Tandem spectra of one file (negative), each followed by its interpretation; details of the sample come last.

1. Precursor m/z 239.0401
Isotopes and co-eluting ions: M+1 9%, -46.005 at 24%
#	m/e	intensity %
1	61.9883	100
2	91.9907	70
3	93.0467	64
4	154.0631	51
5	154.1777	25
Tentative formulas, best first: C6H6F3N4O3- (score 0.25, explains 69%). It comes off at 16.1 min. Energy setting: 53.

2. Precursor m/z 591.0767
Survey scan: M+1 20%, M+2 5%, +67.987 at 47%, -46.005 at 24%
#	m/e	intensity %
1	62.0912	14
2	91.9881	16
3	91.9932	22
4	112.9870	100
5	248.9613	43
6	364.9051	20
Reads as inorganic or metal-containing ion. It comes off at 11.7 min. Energy setting: 53.

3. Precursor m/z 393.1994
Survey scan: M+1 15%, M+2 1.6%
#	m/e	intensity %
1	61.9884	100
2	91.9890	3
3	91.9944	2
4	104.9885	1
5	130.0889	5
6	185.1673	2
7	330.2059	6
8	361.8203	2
Tentative formulas, best first: C15H29N4O8- (score 0.10, explains 46%). It comes off at 8.5 min. Energy setting: 53.

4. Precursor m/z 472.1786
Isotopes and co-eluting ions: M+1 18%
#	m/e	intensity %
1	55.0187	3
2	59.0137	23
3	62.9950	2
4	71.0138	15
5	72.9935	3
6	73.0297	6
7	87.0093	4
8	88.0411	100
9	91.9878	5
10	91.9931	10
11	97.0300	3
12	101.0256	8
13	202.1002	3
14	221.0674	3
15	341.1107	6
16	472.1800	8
By mass alone: 73.0297 C3H5O2-, 71.0138 C3H3O2-, 59.0137 C2H3O2-. It comes off at 11.2 min. Energy setting: 53.

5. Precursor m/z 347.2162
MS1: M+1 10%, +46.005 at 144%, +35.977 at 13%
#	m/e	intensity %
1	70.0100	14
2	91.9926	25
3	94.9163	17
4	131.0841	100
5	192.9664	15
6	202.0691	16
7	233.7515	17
Best ion formula, uncertain: C12H27N8O4-. Another ion of the same compound would help confirm this. Much of the strong signal is not assigned to this ion. It comes off at 16.5 min. Energy setting: 53.

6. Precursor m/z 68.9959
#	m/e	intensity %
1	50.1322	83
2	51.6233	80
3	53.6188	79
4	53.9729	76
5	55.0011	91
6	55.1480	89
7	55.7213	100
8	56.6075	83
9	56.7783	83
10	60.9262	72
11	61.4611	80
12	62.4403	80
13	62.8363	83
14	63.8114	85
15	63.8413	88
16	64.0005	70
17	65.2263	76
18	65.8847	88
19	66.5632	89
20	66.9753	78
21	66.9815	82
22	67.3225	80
Reads as inorganic or metal-containing ion. It comes off at 15.8 min. Energy setting: 53.

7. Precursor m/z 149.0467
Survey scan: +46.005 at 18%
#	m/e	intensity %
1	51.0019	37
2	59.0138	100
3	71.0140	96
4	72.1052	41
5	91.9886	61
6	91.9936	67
Best ion formula, uncertain: C5H9O5-. Much of the strong signal is not assigned to this ion. It comes off at 10.0 min. Energy setting: 53.

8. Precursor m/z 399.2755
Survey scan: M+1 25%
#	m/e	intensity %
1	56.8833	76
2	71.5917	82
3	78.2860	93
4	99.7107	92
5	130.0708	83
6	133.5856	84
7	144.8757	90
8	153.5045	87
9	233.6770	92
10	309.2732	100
Best ion formula, uncertain: C22H39O6-. Much of the strong signal is not assigned to this ion. It comes off at 10.4 min. Energy setting: 53.

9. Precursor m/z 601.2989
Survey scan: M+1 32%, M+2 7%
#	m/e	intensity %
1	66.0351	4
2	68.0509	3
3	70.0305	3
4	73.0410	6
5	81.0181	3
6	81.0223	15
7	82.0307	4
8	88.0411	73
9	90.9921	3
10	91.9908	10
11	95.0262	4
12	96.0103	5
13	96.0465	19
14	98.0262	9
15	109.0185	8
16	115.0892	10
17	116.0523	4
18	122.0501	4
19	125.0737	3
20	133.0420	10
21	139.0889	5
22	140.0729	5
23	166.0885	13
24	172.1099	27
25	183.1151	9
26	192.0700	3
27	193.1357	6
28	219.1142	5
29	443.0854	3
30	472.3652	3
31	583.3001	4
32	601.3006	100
By mass alone: 73.0410 C2H5N2O-, 66.0351 C4H4N-. It comes off at 8.5 min. Energy setting: 53.

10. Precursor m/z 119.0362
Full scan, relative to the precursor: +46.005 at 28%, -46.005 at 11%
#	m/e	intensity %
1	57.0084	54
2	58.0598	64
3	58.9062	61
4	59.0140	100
Best ion formula, uncertain: C5H3N4-. Much of the strong signal is not assigned to this ion. It comes off at 15.9 min. Energy setting: 53.

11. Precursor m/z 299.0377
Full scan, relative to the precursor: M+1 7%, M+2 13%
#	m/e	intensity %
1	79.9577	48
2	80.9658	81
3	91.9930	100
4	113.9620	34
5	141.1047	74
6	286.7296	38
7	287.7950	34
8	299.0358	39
Reads as inorganic or metal-containing ion. It comes off at 11.1 min. Energy setting: 53.

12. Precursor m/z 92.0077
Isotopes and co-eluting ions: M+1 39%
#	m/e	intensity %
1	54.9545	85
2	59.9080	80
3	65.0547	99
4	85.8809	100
Reads as inorganic or metal-containing ion. It comes off at 11.3 min. Energy setting: 53.

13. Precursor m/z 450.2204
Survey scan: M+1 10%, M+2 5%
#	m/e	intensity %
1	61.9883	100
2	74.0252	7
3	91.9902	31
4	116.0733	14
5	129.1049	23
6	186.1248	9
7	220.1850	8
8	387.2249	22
By mass alone: 74.0252 C2H4NO2-. Tentative formulas, best first: C19H37N3O5PS- (score 0.26, explains 77%). It comes off at 8.7 min. Energy setting: 53.

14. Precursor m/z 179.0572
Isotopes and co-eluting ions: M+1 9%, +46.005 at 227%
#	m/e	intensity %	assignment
1	59.0137	70	C2H3O2- (loss of C4H8O4)
2	66.9612	36
3	71.0141	46	C3H3O2- (loss of C3H8O4)
4	91.9897	100
5	91.9947	49
6	102.1333	43
Best ion formula, uncertain: C6H11O6-. It comes off at 13.5 min. Energy setting: 53.

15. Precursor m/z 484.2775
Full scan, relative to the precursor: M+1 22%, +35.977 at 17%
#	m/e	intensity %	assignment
1	91.9913	57
2	116.0732	18
3	127.0244	12	C2H7O6-
4	129.1047	39
5	135.9303	14
6	169.1359	42
7	213.1257	71	C10H17N2O3-
8	484.2774	100	precursor
C22H38N5O7-; most likely C22H39N5O7 as [M-H]-. No structure assigned. It comes off at 9.1 min. Energy setting: 53.

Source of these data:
Sample origin: Mus musculus
Acquired on: Thermo Q Exactive Orbitrap
Material: duodenum intestinal content
Run details: chromatography: HILIC; Merck SeQuant ZIC-HILIC (150 x 2.1 mm, 5 µm)
Study: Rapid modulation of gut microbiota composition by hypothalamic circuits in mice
